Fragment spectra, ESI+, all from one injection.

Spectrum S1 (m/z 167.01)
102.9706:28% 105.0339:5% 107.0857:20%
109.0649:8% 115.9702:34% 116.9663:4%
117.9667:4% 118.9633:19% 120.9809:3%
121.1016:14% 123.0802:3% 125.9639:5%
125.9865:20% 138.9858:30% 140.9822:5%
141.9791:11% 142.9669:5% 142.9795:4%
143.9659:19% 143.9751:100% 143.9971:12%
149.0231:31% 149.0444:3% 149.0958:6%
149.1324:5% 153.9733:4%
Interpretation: Reads as inorganic or metal-containing ion. Eluted at 12.0 min.

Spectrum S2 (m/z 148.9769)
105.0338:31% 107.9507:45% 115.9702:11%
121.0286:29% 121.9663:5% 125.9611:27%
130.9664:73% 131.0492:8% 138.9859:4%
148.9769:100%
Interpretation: Reads as inorganic or metal-containing ion. Eluted at 11.7 min.

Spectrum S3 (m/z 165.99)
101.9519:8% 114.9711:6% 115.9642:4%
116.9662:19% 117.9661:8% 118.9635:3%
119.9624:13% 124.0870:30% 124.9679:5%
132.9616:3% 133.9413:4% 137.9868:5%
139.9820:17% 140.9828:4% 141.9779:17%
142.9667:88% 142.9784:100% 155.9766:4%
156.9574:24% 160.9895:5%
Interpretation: Reads as inorganic or metal-containing ion. Eluted at 11.7 min.

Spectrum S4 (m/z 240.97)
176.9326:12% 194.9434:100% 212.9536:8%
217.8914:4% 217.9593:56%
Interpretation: Reads as inorganic or metal-containing ion. Eluted at 11.8 min.

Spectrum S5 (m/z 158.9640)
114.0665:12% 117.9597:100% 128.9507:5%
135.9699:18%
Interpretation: Reads as inorganic or metal-containing ion. Eluted at 11.5 min.

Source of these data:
Organisms in the study include: Homo sapiens, Felis catus
MS platform: qExactive
Study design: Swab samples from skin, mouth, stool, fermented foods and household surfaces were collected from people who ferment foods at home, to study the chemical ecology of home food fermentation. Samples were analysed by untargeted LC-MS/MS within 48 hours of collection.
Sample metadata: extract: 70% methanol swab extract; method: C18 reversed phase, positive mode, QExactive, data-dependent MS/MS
Dataset: Fermentation Festival Samples GNPS
